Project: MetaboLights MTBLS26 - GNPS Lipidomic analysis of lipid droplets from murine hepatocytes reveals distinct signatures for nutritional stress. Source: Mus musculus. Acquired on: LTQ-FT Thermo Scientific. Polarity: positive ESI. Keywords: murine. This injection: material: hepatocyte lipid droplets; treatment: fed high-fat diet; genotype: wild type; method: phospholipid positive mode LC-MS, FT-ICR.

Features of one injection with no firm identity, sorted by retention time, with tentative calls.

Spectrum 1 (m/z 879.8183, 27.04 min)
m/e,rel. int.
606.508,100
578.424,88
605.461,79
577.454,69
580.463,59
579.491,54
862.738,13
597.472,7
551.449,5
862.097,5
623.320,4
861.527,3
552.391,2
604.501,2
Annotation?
Best ion formula, uncertain: C55H108NO6+. The selected precursor is its M+1 isotope peak.

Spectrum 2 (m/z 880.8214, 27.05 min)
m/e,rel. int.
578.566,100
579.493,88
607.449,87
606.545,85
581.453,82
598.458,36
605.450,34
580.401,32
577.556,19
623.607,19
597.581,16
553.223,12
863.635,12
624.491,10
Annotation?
Best ion formula, uncertain: C55H108NO6+. The selected precursor is its M+2 isotope peak.

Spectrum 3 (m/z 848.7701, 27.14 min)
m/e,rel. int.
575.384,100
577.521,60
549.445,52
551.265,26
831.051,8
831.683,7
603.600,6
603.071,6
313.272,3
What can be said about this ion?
Best ion formula, uncertain: C53H102NO6+. Much of the strong signal is not assigned to this ion.

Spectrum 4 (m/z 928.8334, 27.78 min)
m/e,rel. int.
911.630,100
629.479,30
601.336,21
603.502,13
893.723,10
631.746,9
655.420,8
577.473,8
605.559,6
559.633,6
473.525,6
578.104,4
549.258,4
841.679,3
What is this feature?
Best ion formula, uncertain: C59H110NO6+. Much of the strong signal is not assigned to this ion.

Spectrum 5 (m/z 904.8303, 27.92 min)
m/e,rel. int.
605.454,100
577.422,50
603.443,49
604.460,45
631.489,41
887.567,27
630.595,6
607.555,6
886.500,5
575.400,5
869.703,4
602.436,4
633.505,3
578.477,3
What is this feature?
Best ion formula, uncertain: C57H110NO6+. This scan alone may not settle the call. Much of the strong signal is not assigned to this ion.

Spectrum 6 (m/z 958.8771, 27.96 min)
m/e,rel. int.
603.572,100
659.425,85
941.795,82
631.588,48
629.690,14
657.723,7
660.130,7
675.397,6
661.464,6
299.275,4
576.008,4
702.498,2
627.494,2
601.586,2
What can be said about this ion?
Best ion formula, uncertain: C61H116NO6+.

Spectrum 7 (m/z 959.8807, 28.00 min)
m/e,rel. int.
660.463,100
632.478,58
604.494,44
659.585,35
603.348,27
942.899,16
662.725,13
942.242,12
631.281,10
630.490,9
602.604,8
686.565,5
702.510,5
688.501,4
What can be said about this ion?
Best ion formula, uncertain: C61H116NO6+. The selected precursor is its M+1 isotope peak.

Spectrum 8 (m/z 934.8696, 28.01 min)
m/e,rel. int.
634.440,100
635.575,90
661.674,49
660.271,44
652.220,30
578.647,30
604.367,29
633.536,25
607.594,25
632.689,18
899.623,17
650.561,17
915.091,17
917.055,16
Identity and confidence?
Best ion formula, uncertain: C59H114NO6+. The selected precursor is its M+2 isotope peak.

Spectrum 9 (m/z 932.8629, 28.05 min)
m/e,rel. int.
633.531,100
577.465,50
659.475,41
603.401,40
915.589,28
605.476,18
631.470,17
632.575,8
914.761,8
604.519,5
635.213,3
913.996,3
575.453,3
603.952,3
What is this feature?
Best ion formula, uncertain: C59H114NO6+. Confidence 0.74.

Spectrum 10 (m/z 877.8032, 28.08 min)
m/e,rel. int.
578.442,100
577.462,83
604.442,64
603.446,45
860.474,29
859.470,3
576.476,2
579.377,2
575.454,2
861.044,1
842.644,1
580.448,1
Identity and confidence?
Best ion formula, uncertain: C55H106NO6+. The selected precursor is its M+1 isotope peak.

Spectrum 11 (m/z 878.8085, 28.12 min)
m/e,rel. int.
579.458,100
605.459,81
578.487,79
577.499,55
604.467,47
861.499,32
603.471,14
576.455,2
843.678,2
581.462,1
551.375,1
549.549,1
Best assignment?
Best ion formula, uncertain: C55H106NO6+. The selected precursor is its M+2 isotope peak.

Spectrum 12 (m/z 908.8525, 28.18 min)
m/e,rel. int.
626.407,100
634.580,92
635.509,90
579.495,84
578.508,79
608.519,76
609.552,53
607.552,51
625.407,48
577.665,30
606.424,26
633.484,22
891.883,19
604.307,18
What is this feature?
Best ion formula, uncertain: C57H112NO6+. The selected precursor is its M+2 isotope peak.

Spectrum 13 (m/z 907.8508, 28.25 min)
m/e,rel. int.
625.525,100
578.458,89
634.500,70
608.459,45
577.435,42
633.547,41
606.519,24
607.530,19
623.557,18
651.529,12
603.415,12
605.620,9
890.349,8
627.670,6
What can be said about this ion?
Best ion formula, uncertain: C57H112NO6+. The selected precursor is its M+1 isotope peak.

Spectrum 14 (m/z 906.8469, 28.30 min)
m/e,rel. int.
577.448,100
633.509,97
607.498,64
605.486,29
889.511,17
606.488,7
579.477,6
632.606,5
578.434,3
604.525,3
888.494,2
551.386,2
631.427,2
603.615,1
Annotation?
Best ion formula, uncertain: C57H112NO6+. This scan alone may not settle the call. Much of the strong signal is not assigned to this ion.

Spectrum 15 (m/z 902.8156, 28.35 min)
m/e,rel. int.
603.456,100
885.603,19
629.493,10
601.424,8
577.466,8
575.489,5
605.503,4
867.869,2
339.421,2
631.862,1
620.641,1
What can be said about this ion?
Ion formula C57H108NO6+; adduct and structure open. Much of the strong signal is not assigned to this ion.

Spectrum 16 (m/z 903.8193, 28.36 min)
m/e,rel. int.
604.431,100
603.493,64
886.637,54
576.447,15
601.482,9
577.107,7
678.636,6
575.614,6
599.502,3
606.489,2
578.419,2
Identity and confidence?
Best ion formula, uncertain: C57H108NO6+. The selected precursor is its M+1 isotope peak.

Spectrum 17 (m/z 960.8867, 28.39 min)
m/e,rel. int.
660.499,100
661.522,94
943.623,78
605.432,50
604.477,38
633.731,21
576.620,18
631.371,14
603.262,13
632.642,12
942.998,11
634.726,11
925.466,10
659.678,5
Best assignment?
Best ion formula, uncertain: C61H118NO6+. This scan alone may not settle the call. Much of the strong signal is not assigned to this ion.

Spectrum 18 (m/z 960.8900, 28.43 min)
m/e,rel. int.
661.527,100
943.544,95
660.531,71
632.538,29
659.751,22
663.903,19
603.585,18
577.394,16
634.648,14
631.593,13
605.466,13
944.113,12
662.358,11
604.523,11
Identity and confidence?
Best ion formula, uncertain: C61H118NO6+. This scan alone may not settle the call. Much of the strong signal is not assigned to this ion.

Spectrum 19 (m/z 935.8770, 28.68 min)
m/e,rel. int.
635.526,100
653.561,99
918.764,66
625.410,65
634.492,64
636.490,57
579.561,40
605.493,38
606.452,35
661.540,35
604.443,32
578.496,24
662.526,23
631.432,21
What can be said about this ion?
Best ion formula, uncertain: C59H116NO6+. The selected precursor is its M+1 isotope peak.

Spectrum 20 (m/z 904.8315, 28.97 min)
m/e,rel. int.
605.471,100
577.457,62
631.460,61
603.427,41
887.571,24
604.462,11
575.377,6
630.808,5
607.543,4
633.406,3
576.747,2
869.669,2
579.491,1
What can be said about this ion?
Best ion formula, uncertain: C57H110NO6+. This scan alone may not settle the call. Much of the strong signal is not assigned to this ion.

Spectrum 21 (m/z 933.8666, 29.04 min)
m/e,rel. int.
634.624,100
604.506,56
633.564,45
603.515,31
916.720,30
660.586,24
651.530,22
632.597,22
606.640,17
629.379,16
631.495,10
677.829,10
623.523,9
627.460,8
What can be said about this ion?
Best ion formula, uncertain: C59H114NO6+. The selected precursor is its M+1 isotope peak. Confidence 0.68.

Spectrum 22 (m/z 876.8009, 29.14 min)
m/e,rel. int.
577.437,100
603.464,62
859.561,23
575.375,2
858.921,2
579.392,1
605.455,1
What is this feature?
Best ion formula, uncertain: C55H106NO6+. Much of the strong signal is not assigned to this ion.

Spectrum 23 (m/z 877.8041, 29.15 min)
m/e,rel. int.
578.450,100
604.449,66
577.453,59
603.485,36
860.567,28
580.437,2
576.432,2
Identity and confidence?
Best ion formula, uncertain: C55H106NO6+. The selected precursor is its M+1 isotope peak.

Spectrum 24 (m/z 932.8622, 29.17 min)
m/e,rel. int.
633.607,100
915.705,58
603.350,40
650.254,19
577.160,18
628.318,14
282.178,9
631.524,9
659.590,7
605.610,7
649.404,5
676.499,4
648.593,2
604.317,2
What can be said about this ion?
Best ion formula, uncertain: C59H114NO6+. Much of the strong signal is not assigned to this ion.

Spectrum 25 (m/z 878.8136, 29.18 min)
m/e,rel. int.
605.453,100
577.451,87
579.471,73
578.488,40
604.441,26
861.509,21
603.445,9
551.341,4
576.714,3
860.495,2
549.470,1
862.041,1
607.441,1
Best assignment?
Best ion formula, uncertain: C55H108NO6+. This scan alone may not settle the call. Much of the strong signal is not assigned to this ion.

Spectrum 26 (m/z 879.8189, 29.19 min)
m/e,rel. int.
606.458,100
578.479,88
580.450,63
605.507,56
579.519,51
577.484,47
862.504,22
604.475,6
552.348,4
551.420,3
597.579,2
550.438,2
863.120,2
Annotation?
Best ion formula, uncertain: C55H108NO6+. The selected precursor is its M+1 isotope peak.

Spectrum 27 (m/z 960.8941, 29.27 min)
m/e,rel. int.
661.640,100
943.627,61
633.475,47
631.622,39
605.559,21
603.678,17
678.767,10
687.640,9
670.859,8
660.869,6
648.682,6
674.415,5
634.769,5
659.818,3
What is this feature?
Best ion formula, uncertain: C61H118NO6+. Confidence 0.74.
Peak assignments: 603.678 = C43H87+

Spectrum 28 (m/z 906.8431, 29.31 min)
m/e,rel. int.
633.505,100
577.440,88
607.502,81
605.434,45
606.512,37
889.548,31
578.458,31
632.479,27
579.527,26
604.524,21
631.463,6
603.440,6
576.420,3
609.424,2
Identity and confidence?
Best ion formula, uncertain: C57H112NO6+. This scan alone may not settle the call. Much of the strong signal is not assigned to this ion.

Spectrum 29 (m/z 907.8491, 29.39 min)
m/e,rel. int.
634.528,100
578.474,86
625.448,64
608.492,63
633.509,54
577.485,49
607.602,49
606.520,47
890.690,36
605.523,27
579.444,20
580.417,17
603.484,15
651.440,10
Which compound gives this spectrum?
Best ion formula, uncertain: C57H112NO6+. The selected precursor is its M+1 isotope peak.
